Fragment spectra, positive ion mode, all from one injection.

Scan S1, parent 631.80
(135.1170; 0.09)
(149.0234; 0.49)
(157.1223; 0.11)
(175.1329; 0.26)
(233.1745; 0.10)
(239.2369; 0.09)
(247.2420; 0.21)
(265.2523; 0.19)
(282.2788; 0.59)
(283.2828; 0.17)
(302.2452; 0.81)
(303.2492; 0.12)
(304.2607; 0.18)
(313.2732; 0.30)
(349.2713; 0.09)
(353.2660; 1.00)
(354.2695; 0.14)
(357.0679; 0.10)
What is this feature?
Fragments with one fitting formula: 135.1170 C10H15+. No formula scored well. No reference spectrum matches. Elutes at 37.6 min.

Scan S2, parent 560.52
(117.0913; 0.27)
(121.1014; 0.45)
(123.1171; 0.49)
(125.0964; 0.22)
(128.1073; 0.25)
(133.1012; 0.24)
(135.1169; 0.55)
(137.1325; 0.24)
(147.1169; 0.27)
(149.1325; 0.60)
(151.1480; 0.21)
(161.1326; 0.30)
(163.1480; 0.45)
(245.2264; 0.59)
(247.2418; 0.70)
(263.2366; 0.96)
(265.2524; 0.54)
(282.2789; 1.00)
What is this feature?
Fragments with one fitting formula: 147.1169 C11H15+, 137.1325 C10H17+, 135.1169 C10H15+, 128.1073 C7H14NO+, 125.0964 C8H13O+, 123.1171 C9H15+, 121.1014 C9H13+, 117.0913 C6H13O2+. No formula scored well. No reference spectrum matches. Elutes at 37.6 min.

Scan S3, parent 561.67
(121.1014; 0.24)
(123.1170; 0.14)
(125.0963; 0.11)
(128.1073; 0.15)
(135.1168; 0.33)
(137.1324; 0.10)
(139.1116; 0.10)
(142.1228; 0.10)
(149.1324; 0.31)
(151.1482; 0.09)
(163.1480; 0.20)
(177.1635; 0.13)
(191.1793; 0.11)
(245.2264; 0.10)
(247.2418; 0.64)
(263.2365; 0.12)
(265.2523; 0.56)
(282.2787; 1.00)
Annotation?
Fragments with one fitting formula: 151.1482 C11H19+, 135.1168 C10H15+, 128.1073 C7H14NO+, 125.0963 C8H13O+, 123.1170 C9H15+, 121.1014 C9H13+. No formula scored well. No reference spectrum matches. Elutes at 37.6 min.

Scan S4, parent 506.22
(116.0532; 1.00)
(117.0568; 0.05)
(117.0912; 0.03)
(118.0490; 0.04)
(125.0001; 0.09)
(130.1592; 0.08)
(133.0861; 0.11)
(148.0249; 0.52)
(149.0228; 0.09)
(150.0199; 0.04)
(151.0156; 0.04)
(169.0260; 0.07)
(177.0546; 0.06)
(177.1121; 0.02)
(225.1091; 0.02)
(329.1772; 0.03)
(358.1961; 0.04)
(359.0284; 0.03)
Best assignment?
Fragments with one fitting formula: 130.1592 C8H20N+. No formula scored well. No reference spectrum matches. Elutes at 37.6 min.

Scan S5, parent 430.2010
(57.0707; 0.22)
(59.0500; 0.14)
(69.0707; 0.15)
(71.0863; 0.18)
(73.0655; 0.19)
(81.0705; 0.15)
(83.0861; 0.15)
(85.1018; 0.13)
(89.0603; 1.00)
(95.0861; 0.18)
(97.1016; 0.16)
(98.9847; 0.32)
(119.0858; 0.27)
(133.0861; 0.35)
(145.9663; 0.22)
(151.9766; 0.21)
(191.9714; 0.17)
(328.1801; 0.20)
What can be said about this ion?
Fragments with one fitting formula: 119.0858 C9H11+, 97.1016 C7H13+, 95.0861 C7H11+, 89.0603 C4H9O2+, 85.1018 C6H13+, 83.0861 C6H11+, 81.0705 C6H9+, 73.0655 C4H9O+, 71.0863 C5H11+, 69.0707 C5H9+, 59.0500 C3H7O+, 57.0707 C4H9+. Often a marker: 89.0603 (polyethylene glycol unit); isomers are possible. No formula scored well. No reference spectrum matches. Elutes at 37.7 min.

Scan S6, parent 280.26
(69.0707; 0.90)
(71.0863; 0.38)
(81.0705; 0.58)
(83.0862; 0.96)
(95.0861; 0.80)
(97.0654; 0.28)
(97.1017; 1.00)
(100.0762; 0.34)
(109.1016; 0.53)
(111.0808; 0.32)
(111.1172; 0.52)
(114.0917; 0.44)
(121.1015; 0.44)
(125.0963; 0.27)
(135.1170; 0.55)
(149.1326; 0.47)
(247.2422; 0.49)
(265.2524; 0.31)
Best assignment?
Fragments with one fitting formula: 71.0863 C5H11+, 69.0707 C5H9+. No formula scored well. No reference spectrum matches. Elutes at 37.7 min.

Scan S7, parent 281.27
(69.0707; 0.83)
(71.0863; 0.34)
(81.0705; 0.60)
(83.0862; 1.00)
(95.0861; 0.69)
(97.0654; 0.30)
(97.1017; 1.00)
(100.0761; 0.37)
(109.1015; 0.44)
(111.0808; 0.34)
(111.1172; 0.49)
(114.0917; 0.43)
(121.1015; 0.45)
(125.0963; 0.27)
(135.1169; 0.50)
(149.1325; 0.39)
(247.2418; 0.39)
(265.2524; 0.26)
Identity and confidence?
Fragments with one fitting formula: 81.0705 C6H9+, 71.0863 C5H11+, 69.0707 C5H9+. No formula scored well. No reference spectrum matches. Elutes at 37.7 min.

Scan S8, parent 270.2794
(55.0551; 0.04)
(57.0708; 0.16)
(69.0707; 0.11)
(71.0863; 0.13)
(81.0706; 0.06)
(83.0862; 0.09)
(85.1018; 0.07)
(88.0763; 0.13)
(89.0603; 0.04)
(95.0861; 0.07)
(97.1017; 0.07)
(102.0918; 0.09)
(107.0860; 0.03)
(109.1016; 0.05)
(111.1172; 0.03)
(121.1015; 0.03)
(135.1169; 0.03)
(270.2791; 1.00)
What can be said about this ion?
Fragments with one fitting formula: 111.1172 C8H15+, 102.0918 C5H12NO+, 97.1017 C7H13+, 88.0763 C4H10NO+, 85.1018 C6H13+, 83.0862 C6H11+, 71.0863 C5H11+, 69.0707 C5H9+. No formula scored well. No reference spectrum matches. Elutes at 37.7 min.

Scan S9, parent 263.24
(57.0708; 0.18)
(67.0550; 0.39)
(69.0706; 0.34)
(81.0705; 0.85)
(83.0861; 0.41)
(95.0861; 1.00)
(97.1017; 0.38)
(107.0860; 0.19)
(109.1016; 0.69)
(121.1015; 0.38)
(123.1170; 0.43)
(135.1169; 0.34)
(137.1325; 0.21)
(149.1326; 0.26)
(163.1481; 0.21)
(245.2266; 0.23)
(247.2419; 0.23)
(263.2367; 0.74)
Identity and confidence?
No formula scored well. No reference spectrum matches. Elutes at 37.7 min.

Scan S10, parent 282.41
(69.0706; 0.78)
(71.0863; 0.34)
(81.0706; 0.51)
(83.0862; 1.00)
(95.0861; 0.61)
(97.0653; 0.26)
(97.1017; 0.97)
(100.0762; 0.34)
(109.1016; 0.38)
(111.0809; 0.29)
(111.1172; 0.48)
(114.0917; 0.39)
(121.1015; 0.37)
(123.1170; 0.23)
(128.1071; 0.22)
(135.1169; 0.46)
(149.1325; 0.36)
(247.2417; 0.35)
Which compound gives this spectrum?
Fragments with one fitting formula: 81.0706 C6H9+, 71.0863 C5H11+, 69.0706 C5H9+. No formula scored well. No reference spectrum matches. Elutes at 37.7 min.

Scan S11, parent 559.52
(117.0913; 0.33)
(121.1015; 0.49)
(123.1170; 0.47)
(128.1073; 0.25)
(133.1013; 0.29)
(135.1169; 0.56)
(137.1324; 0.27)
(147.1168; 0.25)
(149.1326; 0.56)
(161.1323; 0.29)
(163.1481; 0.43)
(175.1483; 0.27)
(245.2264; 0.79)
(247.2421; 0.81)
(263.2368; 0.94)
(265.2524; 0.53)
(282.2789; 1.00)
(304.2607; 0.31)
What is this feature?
Fragments with one fitting formula: 149.1326 C11H17+, 135.1169 C10H15+, 128.1073 C7H14NO+, 123.1170 C9H15+, 121.1015 C9H13+, 117.0913 C6H13O2+. No formula scored well. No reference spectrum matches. Elutes at 37.8 min.

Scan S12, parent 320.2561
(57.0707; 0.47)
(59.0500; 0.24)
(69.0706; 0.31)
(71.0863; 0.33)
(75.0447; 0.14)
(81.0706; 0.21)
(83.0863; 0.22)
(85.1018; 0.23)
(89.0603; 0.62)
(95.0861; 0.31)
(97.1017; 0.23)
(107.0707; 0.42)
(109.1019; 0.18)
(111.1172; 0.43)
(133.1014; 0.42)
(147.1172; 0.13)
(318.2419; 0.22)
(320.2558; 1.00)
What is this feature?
Fragments with one fitting formula: 111.1172 C8H15+, 109.1019 C8H13+, 107.0707 C4H11O3+, 97.1017 C7H13+, 95.0861 C7H11+, 89.0603 C4H9O2+, 85.1018 C6H13+, 83.0863 C6H11+, 81.0706 C6H9+, 75.0447 C3H7O2+, 71.0863 C5H11+, 69.0706 C5H9+, 59.0500 C3H7O+, 57.0707 C4H9+. Often a marker: 89.0603 (polyethylene glycol unit); isomers are possible. No formula scored well. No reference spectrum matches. Elutes at 37.8 min.

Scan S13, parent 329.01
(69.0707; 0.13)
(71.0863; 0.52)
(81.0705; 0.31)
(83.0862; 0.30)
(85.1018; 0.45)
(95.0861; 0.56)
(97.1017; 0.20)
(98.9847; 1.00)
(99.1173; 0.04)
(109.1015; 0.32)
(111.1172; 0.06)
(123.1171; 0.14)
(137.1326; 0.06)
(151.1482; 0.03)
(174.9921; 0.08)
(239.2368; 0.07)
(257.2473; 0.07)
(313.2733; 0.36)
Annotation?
Fragments with one fitting formula: 123.1171 C9H15+, 111.1172 C8H15+, 109.1015 C8H13+, 97.1017 C7H13+, 95.0861 C7H11+, 85.1018 C6H13+, 83.0862 C6H11+, 81.0705 C6H9+, 71.0863 C5H11+, 69.0707 C5H9+. No formula scored well. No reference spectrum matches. Elutes at 37.8 min.

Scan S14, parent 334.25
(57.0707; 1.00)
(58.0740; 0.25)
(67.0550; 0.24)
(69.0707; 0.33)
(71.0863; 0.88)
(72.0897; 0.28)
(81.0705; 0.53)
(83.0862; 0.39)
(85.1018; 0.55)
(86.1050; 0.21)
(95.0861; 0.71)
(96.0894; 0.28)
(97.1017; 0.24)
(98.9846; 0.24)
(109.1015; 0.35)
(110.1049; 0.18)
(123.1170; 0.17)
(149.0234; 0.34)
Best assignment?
Fragments with one fitting formula: 123.1170 C9H15+, 109.1015 C8H13+, 97.1017 C7H13+, 95.0861 C7H11+, 85.1018 C6H13+, 83.0862 C6H11+, 81.0705 C6H9+, 71.0863 C5H11+, 69.0707 C5H9+, 67.0550 C5H7+, 57.0707 C4H9+. No formula scored well. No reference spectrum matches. Elutes at 37.8 min.

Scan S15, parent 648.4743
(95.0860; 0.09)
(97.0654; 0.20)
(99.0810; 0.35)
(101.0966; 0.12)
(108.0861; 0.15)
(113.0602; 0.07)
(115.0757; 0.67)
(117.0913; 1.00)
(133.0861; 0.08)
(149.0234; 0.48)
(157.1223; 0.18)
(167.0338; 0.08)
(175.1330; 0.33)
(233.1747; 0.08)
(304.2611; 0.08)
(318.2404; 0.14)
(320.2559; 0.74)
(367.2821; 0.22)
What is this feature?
Fragments with one fitting formula: 117.0913 C6H13O2+, 115.0757 C6H11O2+, 113.0602 C6H9O2+, 101.0966 C6H13O+, 99.0810 C6H11O+, 97.0654 C6H9O+, 95.0860 C7H11+. No formula scored well. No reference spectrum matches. Elutes at 37.8 min.

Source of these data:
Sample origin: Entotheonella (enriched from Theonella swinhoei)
MS platform: Q Exactive
Project: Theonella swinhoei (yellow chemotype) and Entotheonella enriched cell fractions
